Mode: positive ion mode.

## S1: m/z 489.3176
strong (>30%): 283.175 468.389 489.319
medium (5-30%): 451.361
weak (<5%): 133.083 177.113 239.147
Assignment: Tentative composition C24H50KO7+. Another ion of the same compound would help confirm this. Elutes at 1.8 min.

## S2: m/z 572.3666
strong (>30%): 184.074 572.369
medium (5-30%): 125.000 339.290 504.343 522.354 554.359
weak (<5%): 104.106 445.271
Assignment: Tentative composition C30H55NO7P+. This scan alone may not settle the call. Elutes at 1.8 min.
Peak assignments: 572.369 C30H55NO7P+ (precursor) | 554.359 C30H53NO6P+ (loss of H2O) | 522.354 C26H53NO7P+ (loss of C4H2) | 504.343 C26H51NO6P+ (loss of C4H4O) | 339.290 C21H39O3+ | 184.074 C5H15NO4P+ | 125.000 C2H6O4P+

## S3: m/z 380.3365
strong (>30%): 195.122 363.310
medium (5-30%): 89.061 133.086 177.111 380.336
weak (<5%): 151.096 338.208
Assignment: Likely 3,6,9,12-Tetraoxatetracosan-1-ol, CCCCCCCCCCCCOCCOCCOCCOCCO or a close isomer (C20H42O5, [M+NH4]+). Likely class: Organooxygen compounds. Elutes at 1.8 min.
Ranked candidates for C20H42O5 [M+NH4]+: 3,6,9,12-Tetraoxatetracosan-1-ol, CCCCCCCCCCCCOCCOCCOCCOCCO: 79% | 2-[2-[2-[2-(3-methylundecoxy)ethoxy]ethoxy]ethoxy]ethanol, CCCCCCCCC(C)CCOCCOCCOCCOCCO: 4% | none of these: 17%
Peak assignments: 380.336 C20H46NO5+ (precursor) | 363.310 C20H43O5+ (loss of NH3) | 195.122 C8H19O5+ | 151.096 C6H15O4+

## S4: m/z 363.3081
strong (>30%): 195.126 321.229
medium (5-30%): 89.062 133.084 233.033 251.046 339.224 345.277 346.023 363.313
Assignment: Tentative composition C20H43O5+. This spectrum alone may not be enough to confirm it. Much of the strong signal is not assigned to this ion. Elutes at 1.8 min.

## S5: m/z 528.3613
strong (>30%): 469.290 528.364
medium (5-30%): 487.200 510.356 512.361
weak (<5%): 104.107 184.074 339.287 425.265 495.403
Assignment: Precursor loses C3H9N to 469.290. By mass alone: 104.107 C5H14NO+. Elutes at 1.9 min.

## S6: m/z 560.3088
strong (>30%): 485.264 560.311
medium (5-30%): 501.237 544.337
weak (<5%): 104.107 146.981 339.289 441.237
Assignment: Precursor loses C3H9N to 501.237. By mass alone: 104.107 C5H14NO+. Elutes at 1.9 min.

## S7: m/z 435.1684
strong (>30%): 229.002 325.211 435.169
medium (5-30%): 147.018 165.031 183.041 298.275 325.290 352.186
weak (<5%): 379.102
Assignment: Tentative composition C19H33O7P2+. This scan alone may not settle the call. Elutes at 1.9 min.

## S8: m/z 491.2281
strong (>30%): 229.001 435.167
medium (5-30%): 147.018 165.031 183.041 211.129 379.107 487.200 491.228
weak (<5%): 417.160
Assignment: Tentative composition C23H41O7P2+. Elutes at 1.9 min.
Peak assignments: 491.228 C23H41O7P2+ (precursor) | 435.167 C19H33O7P2+ (loss of C4H8) | 417.160 C19H31O6P2+ (loss of C4H10O) | 379.107 C15H25O7P2+ | 229.001 C5H11O6P2+ | 165.031 C5H10O4P+

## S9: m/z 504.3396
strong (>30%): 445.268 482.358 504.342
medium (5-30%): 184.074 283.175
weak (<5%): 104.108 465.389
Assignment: Tentative composition C24H52NNaO6P+. Elutes at 2.0 min.

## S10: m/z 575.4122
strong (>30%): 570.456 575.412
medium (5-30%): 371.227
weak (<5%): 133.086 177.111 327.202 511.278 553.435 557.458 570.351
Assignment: The ion is C29H60NaO9+. Another ion of the same compound would help confirm this. Elutes at 2.0 min.

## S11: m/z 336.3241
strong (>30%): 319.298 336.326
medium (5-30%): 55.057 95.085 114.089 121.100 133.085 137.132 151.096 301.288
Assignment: Tentative composition C22H42NO+. This spectrum alone may not be enough to confirm it. Elutes at 2.0 min.
Peak assignments: 336.326 C22H42NO+ (precursor) | 319.298 C22H39O+ (loss of NH3) | 301.288 C22H37+ (loss of H2O + NH3) | 137.132 C10H17+ | 121.100 C9H13+ | 95.085 C7H11+

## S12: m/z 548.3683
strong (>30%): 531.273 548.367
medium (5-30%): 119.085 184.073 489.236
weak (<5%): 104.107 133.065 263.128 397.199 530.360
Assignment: The ion is C28H55NO7P+. Elutes at 2.0 min.

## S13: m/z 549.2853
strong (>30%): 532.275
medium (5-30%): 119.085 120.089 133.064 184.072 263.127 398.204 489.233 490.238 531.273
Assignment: By mass alone: 119.085 C9H11+. Elutes at 2.0 min.

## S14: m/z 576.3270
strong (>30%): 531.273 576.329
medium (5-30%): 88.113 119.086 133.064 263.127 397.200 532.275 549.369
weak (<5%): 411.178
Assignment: Precursor loses C2H7N to 531.273. By mass alone: 119.086 C9H11+, 88.113 C5H14N+. Candidate ion formulas, none certain: C28H51NO9P+, score 0.15. Elutes at 2.0 min.

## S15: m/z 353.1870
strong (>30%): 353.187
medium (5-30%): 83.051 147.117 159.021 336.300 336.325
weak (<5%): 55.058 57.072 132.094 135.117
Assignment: By mass alone: 147.117 C11H15+, 135.117 C10H15+. Elutes at 2.1 min.

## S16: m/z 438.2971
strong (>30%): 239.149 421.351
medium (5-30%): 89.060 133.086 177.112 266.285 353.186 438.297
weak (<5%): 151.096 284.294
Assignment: Tentative composition C21H45NO6P+. Elutes at 2.1 min.

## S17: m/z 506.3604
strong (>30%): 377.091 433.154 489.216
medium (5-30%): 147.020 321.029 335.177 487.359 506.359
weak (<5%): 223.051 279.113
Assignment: Tentative composition C26H53NO6P+. Much of the strong signal is not assigned to this ion. Elutes at 2.1 min.

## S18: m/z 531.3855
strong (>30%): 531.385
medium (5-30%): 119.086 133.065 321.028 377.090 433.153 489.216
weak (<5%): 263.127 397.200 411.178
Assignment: Tentative composition C27H56NaO8+. Another ion of the same compound would help confirm this. Elutes at 2.1 min.

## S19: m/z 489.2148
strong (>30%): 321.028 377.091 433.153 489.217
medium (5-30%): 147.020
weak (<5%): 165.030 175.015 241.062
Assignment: Tentative composition C23H39O7P2+. Another ion of the same compound would help confirm this. Elutes at 2.1 min.
Peak assignments: 489.217 C23H39O7P2+ (precursor) | 433.153 C19H31O7P2+ (loss of C4H8) | 377.091 C15H23O7P2+ | 321.028 C11H15O7P2+ | 165.030 C5H10O4P+ | 147.020 C5H8O3P+

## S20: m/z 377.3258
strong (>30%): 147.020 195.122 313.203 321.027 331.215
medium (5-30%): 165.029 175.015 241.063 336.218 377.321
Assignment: C21H45O5+; most likely C21H44O5 as [M+H]+. No structure assigned. Elutes at 2.2 min.

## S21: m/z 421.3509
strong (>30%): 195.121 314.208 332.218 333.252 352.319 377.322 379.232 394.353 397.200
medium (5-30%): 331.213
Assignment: Tentative composition C23H49O6+. This scan alone may not settle the call. Much of the strong signal is not assigned to this ion. Elutes at 2.2 min.

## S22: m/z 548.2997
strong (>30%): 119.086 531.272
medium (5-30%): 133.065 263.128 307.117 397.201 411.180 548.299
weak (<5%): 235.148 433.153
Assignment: C33H42NO6+; most likely C33H38O6 as [M+NH4]+. No structure assigned. Elutes at 2.2 min.
Peak assignments: 548.299 C33H42NO6+ (precursor) | 531.272 C33H39O6+ (loss of NH3) | 411.180 C24H27O6+ | 397.201 C24H29O5+ | 307.117 C16H19O6+ | 263.128 C15H19O4+ | 133.065 C9H9O+ | 119.086 C9H11+

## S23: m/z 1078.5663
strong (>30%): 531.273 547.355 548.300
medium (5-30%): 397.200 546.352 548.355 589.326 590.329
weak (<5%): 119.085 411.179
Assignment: Tentative composition C66H80NO12+. Another ion of the same compound would help confirm this. Much of the strong signal is not assigned to this ion. Elutes at 2.2 min.

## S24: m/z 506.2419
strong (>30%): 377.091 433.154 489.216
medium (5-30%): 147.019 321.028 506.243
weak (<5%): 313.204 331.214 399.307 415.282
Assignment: C23H42NO7P2+; most likely C23H38O7P2 as [M+NH4]+. No structure assigned. Elutes at 2.2 min.
Ranked candidates for C23H38O7P2 [M+NH4]+: CC(C)(C)c1cc(C(C)(C)C)c(OP2OCC3(CO2)COP(=O)(O)OC3)c(C(C)(C)C)c1 (in silico): 18% | none of these: 82%
Peak assignments: 506.243 C23H42NO7P2+ (precursor) | 489.216 C23H39O7P2+ (loss of NH3) | 433.154 C19H31O7P2+ (loss of C4H11N) | 377.091 C15H23O7P2+ | 321.028 C11H15O7P2+

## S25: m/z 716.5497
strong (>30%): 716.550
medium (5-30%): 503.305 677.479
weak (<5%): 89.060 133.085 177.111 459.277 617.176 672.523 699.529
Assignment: C36H78NO12+; most likely C36H74O12 as [M+NH4]+. No structure assigned. Elutes at 2.2 min.

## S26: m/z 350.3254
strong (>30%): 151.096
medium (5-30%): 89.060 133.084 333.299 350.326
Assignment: [M+NH4]+ of C19H40O4; a weak lead is 2-[2-(2-tridecoxyethoxy)ethoxy]ethanol, CCCCCCCCCCCCCOCCOCCOCCO or something close to it. Likely class: Organooxygen compounds. Elutes at 2.3 min.
Ranked candidates for C19H40O4 [M+NH4]+: 2-[2-(2-tridecoxyethoxy)ethoxy]ethanol, CCCCCCCCCCCCCOCCOCCOCCO: 51% | none of these: 49%
Peak assignments: 350.326 C19H44NO4+ (precursor) | 333.299 C19H41O4+ (loss of NH3) | 151.096 C6H15O4+

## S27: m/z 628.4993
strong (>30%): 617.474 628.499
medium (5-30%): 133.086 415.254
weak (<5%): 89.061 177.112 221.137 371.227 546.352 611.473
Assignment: C32H70NO10+; most likely C32H66O10 as [M+NH4]+. No structure assigned. Elutes at 2.3 min.
Ranked candidates for C32H66O10 [M+NH4]+: CCCCCCCCCCCCCCOCCOCCOCCOCCOCCOCCOCCOCCOCCO: 45% | CCCCCCCCCCCCC(C)OCCOCCOCCOCCOCCOCCOCCOCCOCCO (in silico): 3% | none of these: 52%
Peak assignments: 611.473 C32H67O10+ (loss of NH3) | 415.254 C18H39O10+ | 177.112 C8H17O4+ | 133.086 C6H13O3+ | 89.061 C4H9O2+

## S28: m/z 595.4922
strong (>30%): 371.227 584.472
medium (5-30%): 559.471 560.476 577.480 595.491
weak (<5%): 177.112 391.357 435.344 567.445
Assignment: Precursor loses H2O to 577.480, 2 H2O to 559.471. Elutes at 2.3 min.

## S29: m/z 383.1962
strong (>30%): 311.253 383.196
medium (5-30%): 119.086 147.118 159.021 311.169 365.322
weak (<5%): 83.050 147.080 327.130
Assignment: Tentative composition C22H27N2O4+. Elutes at 2.4 min.

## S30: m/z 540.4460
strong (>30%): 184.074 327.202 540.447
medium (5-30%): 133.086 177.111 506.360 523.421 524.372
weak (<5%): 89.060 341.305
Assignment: Precursor loses NH3 to 523.421. By mass alone: 89.060 C4H9O2+. Elutes at 2.4 min.

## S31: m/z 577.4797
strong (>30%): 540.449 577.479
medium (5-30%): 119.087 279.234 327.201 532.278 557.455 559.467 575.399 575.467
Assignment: Candidate ion formulas, none certain: C31H65N2O7+, score 0.34. Elutes at 2.4 min.

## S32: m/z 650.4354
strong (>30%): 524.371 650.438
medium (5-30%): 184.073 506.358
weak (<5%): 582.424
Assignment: Likely the lipid PC 25:1;O (C33H64NO9P, [M+H]+). Elutes at 2.4 min.
Peak assignments: 650.438 C33H65NO9P+ (precursor) | 524.371 C26H55NO7P+ | 506.358 C26H53NO6P+ | 184.073 C5H15NO4P+

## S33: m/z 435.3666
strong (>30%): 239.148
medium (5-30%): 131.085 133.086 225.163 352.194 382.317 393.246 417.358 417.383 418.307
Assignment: Tentative composition C24H51O6+. Elutes at 2.6 min.
Ranked candidates for C24H50O6 [M+H]+: CCCCCCCCCCCCCCOCCOCCOCCOCCOCCO: 29% | none of these: 71%
Peak assignments: 417.358 C24H49O5+ (loss of H2O) | 239.148 C10H23O6+ | 131.085 C10H11+

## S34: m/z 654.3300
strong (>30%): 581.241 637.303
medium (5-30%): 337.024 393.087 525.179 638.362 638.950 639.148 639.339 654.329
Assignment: Tentatively CC(C)(C)c1ccc(OP2(=O)OCC3(CO2)COP(=O)(Oc2ccc(C(C)(C)C)cc2C(C)(C)C)OC3)c(C(C)(C)C)c1 (C33H50O8P2, [M+NH4]+). Elutes at 2.6 min.
Ranked candidates for C33H50O8P2 [M+NH4]+: CC(C)(C)c1ccc(OP2(=O)OCC3(CO2)COP(=O)(Oc2ccc(C(C)(C)C)cc2C(C)(C)C)OC3)c(C(C)(C)C)c1: 62% | none of these: 38%
Peak assignments: 654.329 C33H54NO8P2+ (precursor) | 637.303 C33H51O8P2+ (loss of NH3) | 581.241 C29H43O8P2+ (loss of C4H11N) | 525.179 C25H35O8P2+ | 393.087 C15H23O8P2+

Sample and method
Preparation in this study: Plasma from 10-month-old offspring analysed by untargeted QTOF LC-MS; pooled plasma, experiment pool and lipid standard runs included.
This injection: run type: pooled QC
Project: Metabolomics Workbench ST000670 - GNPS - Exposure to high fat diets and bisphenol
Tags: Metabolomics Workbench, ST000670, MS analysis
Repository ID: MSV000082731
